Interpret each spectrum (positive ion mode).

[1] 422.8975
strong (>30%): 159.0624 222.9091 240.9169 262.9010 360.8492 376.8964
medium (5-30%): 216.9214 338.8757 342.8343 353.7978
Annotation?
Likely inorganic or metal-containing ion. This scan alone may not settle the call. Retention 9.4 min.

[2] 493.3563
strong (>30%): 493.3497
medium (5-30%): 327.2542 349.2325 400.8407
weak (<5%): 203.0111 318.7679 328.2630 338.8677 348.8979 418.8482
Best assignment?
Ion formula probably C27H50NaO6+. Retention 8.7 min.

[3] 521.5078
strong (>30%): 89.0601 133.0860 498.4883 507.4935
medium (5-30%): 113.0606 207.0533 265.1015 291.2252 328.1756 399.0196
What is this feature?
Formula: undetermined. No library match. Retention 7.0 min.

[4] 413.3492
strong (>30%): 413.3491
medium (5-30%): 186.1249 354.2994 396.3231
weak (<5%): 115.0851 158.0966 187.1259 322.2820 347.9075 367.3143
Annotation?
Losses from the precursor: NH3 to 396.3231. Formula candidates: C22H45N4O3+ (60% of fragment height). The first would be C22H44N4O3 as [M+H]+. If C22H45N4O3+: main product ions: 396.3231 C22H42N3O3+, 186.1249 C8H16N3O2+. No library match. Retention 5.6 min.

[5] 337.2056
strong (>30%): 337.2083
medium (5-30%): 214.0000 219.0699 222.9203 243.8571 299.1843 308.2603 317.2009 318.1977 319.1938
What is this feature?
Losses from the precursor: H2O to 319.1938, HF to 317.2009. Formula: undetermined. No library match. Retention 7.3 min.

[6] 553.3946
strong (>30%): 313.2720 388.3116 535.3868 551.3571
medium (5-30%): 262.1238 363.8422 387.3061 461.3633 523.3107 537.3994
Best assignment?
Losses from the precursor: H2O to 535.3868. Ion formula probably C28H57O10+. This scan alone may not settle the call. Much of the strong signal is not assigned to this ion. Retention 6.4 min.

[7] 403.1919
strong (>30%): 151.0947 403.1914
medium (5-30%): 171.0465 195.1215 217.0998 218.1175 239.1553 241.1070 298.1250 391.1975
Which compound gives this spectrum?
Formula: undetermined. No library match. Retention 3.0 min.

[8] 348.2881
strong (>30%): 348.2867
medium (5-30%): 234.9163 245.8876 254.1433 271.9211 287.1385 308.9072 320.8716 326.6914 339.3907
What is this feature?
Ion formula probably C22H38NO2+. This scan alone may not settle the call. Retention 6.9 min.

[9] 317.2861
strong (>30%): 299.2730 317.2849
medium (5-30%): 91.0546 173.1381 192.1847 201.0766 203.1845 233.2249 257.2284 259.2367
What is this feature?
Losses from the precursor: H2O to 299.2730. Ion formula probably C22H37O+. This scan alone may not settle the call. Retention 8.2 min.

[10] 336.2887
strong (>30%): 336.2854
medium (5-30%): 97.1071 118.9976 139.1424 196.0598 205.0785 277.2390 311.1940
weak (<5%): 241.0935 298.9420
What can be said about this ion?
Ion formula probably C19H39NNaO2+. Another ion of the same compound would help confirm this. Retention 7.1 min.

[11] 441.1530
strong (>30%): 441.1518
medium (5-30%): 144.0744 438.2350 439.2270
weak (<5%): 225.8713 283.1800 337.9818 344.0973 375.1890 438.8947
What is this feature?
The ion is C22H26NaO8+. Another ion of the same compound would help confirm this. Retention 3.6 min.

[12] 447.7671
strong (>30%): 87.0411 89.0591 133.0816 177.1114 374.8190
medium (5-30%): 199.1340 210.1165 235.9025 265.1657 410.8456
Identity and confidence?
Formula: undetermined. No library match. Retention 3.3 min.

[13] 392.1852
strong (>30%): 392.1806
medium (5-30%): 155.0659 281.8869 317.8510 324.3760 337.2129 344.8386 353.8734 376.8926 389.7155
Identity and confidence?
The ion is C22H27NNaO4+. Another ion of the same compound would help confirm this. Much of the strong signal is not assigned to this ion. Retention 6.5 min.

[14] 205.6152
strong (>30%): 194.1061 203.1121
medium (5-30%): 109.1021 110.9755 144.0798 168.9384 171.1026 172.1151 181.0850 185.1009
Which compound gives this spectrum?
Formula: undetermined. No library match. Retention 4.2 min.

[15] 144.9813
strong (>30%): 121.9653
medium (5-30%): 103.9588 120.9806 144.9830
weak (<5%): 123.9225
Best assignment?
Likely inorganic or metal-containing ion. This scan alone may not settle the call. Retention 8.0 min.

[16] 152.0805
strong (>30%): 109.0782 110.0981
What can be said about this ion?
Ion formula probably C7H10N3O+. This scan alone may not settle the call. Retention 9.4 min.

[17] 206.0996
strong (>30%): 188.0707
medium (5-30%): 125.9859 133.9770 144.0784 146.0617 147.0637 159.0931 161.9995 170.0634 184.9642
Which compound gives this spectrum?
[M+H]+ of C11H12N2O2; best candidate, uncertain: Tryptophan, NC(Cc1c[nH]c2ccccc12)C(=O)O. The selected precursor is its M+1 isotope peak. Retention 1.1 min.

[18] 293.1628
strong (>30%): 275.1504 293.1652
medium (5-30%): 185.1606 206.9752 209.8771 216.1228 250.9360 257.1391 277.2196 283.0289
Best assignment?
Losses from the precursor: H2O to 275.1504. Formula candidates: C14H21N4O3+ (40% of fragment height). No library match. Retention 6.3 min.

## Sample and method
Source: Homo sapiens
Mass spectrometer: maXis
Extract: ethanol-water 1:1
Clinical group: healthy
Material: facial skin swab
Method: C18 reverse phase, ESI positive, maXis
Project: Shiseido skin samples
Tags: skin, beauty products
